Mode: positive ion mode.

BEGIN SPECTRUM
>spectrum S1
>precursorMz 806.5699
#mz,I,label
50.0522,60,
103.9347,58,
146.9819,199,
178.8657,56,
184.0736,1000,
216.9237,67,
294.9613,61,
453.1795,57,
513.7730,57,
623.5007,171,
624.4957,99,
625.5173,61,
645.5085,56,
746.4762,57,
747.4722,87,
749.5120,90,C43H74O8P+ (C3H7N lost)
750.5063,81,C42H73NO8P+ (C4H8 lost)
806.5649,181,precursor
END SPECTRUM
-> Likely the lipid PC 38:6 (C46H80NO8P, [M+H]+). RT 10.1 min.

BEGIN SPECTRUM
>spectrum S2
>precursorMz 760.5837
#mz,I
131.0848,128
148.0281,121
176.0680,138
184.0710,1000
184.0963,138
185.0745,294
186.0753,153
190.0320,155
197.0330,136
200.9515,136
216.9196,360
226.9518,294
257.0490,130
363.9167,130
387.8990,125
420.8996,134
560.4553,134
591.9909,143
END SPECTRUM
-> Ion formula C42H83NO8P+; adduct and structure open. Much of the strong signal is not assigned to this ion. RT 11.8 min.

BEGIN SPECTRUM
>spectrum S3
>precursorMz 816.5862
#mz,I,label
90.9737,152,
146.9801,445,
165.0009,156,
184.0721,692,
216.9214,193,
226.9508,160,
243.9456,168,
352.8914,160,
361.2670,205,
611.5417,260,C41H71O3+
612.5385,178,
633.5189,494,
634.5321,174,
746.5112,172,C41H74NNaO7P+ (C5H10 lost)
757.5095,1000,C43H75NaO7P+ (C3H9N lost)
758.5193,242,C43H76NaO7P+•
759.5204,156,C42H75NNaO7P+•
816.5842,617,precursor
END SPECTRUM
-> A weak lead: PC O-38:5, C46H84NO7P, [M+Na]+. RT 13.2 min.

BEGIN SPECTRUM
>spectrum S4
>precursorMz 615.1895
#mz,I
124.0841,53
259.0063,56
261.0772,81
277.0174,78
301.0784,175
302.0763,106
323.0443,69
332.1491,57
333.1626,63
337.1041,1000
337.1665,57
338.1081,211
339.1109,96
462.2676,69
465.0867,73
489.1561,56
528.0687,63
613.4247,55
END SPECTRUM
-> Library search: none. No formula scored well. RT 3.2 min.

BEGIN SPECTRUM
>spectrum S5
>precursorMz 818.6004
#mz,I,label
57.9712,128,
104.1059,113,C5H14NO+
125.0004,120,C2H6O4P+
174.0751,128,C7H12NO4+
184.0732,1000,
185.0745,223,
262.2543,124,C18H32N+
274.0806,113,
286.8406,110,
666.4844,137,C33H69N3O8P+
721.4703,104,
725.5521,120,
754.5268,115,C41H75N2O8P+•
756.5018,119,
759.5225,122,
761.5491,104,C40H78N2O9P+ (C3H7N lost)
797.6311,108,
818.6060,128,precursor
END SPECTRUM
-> Tentative composition C43H85N3O9P+. RT 8.3 min.
Structure candidates for C43H81N2O9P [M+NH4]+, most likely first: SM(d18:1/PGF2alpha), CCCCCCCCCCCCCC=CC(O)C(COP(=O)([O-])OCC[N+](C)(C)C)NC(=O)CCCC=CCC1C(O)CC(O)C1C=CC(O)CCCCC: 0.15; not listed: 0.85

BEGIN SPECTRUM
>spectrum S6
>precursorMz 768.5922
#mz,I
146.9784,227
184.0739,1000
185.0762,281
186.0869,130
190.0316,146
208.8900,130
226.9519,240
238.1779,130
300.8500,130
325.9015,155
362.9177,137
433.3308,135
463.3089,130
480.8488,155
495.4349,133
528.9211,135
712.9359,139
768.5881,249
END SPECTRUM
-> Tentative composition C44H83NO7P+. A better scan would help confirm this. Much of the strong signal is not assigned to this ion. RT 12.1 min.

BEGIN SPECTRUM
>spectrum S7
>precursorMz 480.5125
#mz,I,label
88.0751,33,C4H10NO+
90.9773,30,
102.0929,24,
139.0732,20,
151.0103,21,
181.1268,18,
184.8841,46,
228.2333,65,C14H30NO+
229.2389,18,
230.2362,25,
242.8440,19,
256.2624,255,C16H34NO+
257.2656,39,
284.2953,45,C18H38NO+
312.3299,32,
337.0978,20,
354.3731,20,C23H48NO+
480.5132,1000,precursor
END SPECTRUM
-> Ion C32H66NO+, likely [M+H]+ of C32H65NO; structure open. RT 10.2 min.
Structure candidates for C32H65NO [M+H]+, most likely first: N-hexadecylhexadecanamide, CCCCCCCCCCCCCCCCNC(=O)CCCCCCCCCCCCCCC: 0.45; N-octadecyltetradecanamide, CCCCCCCCCCCCCCCCCCNC(=O)CCCCCCCCCCCCC: 0.11; not listed: 0.44

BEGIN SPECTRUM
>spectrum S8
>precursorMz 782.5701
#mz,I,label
86.0959,44,C5H12N+
124.0851,41,
164.9921,40,
184.0725,1000,
185.0742,110,
216.9236,72,
218.9270,59,
226.9469,61,
233.0254,55,
319.2275,48,C20H31O3+
407.7831,45,
446.8242,50,
546.8445,42,
599.5192,54,
723.4835,40,
775.5756,42,
780.5798,67,
782.5677,117,precursor
END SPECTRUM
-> Ion C44H81NO8P+, likely [M+H]+ of C44H80NO8P; structure open. RT 13.1 min.

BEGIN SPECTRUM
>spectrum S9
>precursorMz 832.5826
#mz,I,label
98.9851,96,H4O4P+
146.9811,320,
184.0729,1000,
185.0733,145,
645.4825,115,C36H70O7P+
646.4876,122,
647.5065,94,
649.5129,191,
651.5224,88,
768.5007,96,
769.4734,142,
770.4841,156,
773.4999,215,
774.4927,93,
775.5215,107,C45H76O8P+ (C3H7N lost)
829.5550,104,
830.5433,197,
832.5762,381,precursor
END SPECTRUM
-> Ion C48H83NO8P+, likely [M+H]+ of C48H82NO8P; structure open. RT 9.6 min.

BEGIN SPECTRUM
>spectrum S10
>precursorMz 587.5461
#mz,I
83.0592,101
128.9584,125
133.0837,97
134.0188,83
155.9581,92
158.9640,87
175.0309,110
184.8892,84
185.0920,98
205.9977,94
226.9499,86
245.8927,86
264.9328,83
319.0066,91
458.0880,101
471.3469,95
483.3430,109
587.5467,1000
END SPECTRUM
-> Tentative composition C36H72N2NaO2+. This ion alone may not settle the call. RT 10.3 min.

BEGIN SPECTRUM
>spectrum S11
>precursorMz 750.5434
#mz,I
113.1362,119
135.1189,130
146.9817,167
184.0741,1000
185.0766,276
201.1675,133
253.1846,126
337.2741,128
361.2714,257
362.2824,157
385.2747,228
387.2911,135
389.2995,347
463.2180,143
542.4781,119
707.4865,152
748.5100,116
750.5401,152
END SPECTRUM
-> Tentative composition C43H77NO7P+. RT 8.8 min.

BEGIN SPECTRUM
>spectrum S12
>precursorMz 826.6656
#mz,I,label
90.9814,106,
104.1070,94,C5H14NO+
125.0027,113,
146.9777,79,
157.0751,109,
184.0729,1000,
185.0755,123,
206.0580,79,C7H13NO4P+
232.2048,79,C16H26N+
306.9776,101,
323.9976,82,
417.2431,85,
487.2240,102,
528.5034,82,
550.5092,82,
766.5754,194,
768.4771,96,
805.5621,85,
END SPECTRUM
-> A weak lead: PC O-40:3, C48H92NO7P, [M+H]+. RT 9.0 min.

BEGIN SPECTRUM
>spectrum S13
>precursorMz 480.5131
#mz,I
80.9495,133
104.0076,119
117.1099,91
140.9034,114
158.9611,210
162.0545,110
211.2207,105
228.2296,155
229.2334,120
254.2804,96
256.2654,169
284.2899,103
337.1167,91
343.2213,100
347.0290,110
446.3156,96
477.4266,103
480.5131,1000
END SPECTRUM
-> Tentative composition C32H66NO+. A better scan would help confirm this. Much of the strong signal is not assigned to this ion. RT 11.3 min.

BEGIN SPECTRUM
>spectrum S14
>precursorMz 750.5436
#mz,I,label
146.9788,238,
150.1545,137,
184.0728,1000,
185.0816,213,C9H13O4+
201.1621,143,
203.1761,147,
253.0659,236,
279.2693,168,C19H35O+
361.2723,402,C23H37O3+
362.2792,203,C19H41NO3P+
386.2748,186,
390.2747,371,C20H41NO4P+
391.3525,139,
392.2945,141,
413.9968,139,
568.5012,205,
666.4861,259,C38H69NO6P+ (C5H8O lost)
726.5574,149,
END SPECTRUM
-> Tentative composition C43H77NO7P+. RT 8.9 min.

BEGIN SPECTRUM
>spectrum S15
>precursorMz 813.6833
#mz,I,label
124.9969,103,
133.0861,60,
135.1165,41,C10H15+
146.9790,80,
184.0727,1000,
185.0753,54,
186.0775,105,
305.2853,47,C21H37O+
542.4915,61,
631.5207,45,C35H72N2O5P+
666.4801,98,
667.4750,59,
695.4471,50,
725.5491,51,
726.5563,69,
754.5262,42,
755.4919,56,
758.5676,62,
END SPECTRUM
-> Likely the lipid SM 42:2;O2 (C47H93N2O6P, [M+H]+). RT 8.4 min.

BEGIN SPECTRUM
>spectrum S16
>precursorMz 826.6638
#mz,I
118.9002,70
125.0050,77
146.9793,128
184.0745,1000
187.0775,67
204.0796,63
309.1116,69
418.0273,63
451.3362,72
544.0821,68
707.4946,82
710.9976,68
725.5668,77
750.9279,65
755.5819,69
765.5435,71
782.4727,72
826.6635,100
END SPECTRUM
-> Tentative composition C48H93NO7P+. A better scan would help confirm this. RT 9.1 min.

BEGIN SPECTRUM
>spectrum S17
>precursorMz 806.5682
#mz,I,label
146.9795,100,
163.8028,53,
176.0603,52,
184.0726,1000,
185.0711,94,
189.0210,52,
601.5204,76,C39H69O4+
622.4761,53,
623.5035,62,
625.5130,96,
626.5245,73,C37H73NO4P+
736.5496,68,
747.4976,103,C43H72O8P+ (C3H9N lost)
748.4980,63,
749.5190,56,
750.5206,75,
804.6759,79,
806.5632,136,precursor
END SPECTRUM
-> A weak lead: PC 38:6, C46H80NO8P, [M+H]+. A better scan would help confirm this. RT 10.0 min.

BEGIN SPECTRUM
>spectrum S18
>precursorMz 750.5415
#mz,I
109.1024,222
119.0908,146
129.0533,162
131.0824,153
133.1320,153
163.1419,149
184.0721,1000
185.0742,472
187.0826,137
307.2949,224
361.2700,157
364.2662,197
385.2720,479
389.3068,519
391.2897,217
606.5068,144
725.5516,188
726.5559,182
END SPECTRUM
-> Tentative composition C43H77NO7P+. A better scan would help confirm this. RT 8.7 min.

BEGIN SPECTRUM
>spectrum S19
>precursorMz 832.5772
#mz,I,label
167.0680,98,
184.0734,1000,
207.9943,103,
280.9622,111,
304.9695,111,
435.9359,98,
510.7263,101,
565.3655,128,C32H54O6P+
575.3021,98,
575.5023,111,C37H67O4+
667.4959,101,
705.4682,107,C40H68NO7P+•
721.4883,92,
725.5693,182,
771.5000,103,
792.5356,96,
808.0233,101,
832.5790,241,precursor
END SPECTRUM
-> A weak lead: PC 40:7, C48H82NO8P, [M+H]+. A better scan would help confirm this. RT 8.3 min.

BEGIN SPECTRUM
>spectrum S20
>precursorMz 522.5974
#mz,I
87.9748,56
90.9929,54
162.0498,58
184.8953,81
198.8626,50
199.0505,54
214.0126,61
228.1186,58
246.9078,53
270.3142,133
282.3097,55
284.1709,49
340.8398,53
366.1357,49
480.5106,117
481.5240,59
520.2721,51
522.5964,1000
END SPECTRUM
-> Tentative composition C36H76N+. RT 10.6 min.

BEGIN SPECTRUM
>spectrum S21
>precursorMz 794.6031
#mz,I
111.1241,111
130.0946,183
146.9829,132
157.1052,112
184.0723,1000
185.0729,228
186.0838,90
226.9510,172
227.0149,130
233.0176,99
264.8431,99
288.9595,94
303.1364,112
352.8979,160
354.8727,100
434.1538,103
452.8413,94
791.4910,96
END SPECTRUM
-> Likely the lipid PC O-38:5 (C46H84NO7P, [M+H]+). RT 12.7 min.

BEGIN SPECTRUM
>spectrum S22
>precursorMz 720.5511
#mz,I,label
113.0980,80,
140.0644,99,
146.9859,82,
177.1677,91,
184.0726,1000,
186.0940,91,
203.1968,90,
310.2968,82,
313.3051,87,
321.1868,87,C22H25O2+
361.2648,82,
361.3117,91,C24H41O2+
361.3495,103,
542.4854,233,
578.5076,121,
578.5367,158,
666.4792,141,
718.5773,87,
END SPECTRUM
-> Likely the lipid PC 31:0 (C39H78NO8P, [M+H]+). RT 8.5 min.

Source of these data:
Instrument: maXis
Run type: pooled QC
Method: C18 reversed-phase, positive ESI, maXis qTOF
Project: Cross Sectional CF Sputum Samples
Repository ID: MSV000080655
